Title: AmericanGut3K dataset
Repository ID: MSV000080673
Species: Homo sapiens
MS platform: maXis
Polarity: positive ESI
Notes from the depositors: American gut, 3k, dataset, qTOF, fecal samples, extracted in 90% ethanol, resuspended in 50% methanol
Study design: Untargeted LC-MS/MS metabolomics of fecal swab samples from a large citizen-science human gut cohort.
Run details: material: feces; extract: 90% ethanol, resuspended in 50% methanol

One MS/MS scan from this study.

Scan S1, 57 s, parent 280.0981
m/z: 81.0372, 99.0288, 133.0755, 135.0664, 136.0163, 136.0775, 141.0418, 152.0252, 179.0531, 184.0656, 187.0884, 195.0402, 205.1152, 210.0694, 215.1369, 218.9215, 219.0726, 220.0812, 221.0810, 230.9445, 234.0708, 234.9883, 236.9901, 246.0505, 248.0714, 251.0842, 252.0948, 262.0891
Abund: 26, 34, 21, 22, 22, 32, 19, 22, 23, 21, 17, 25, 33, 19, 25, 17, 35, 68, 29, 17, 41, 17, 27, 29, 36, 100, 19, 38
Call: Mass differences fit CH4O to 248.0714.
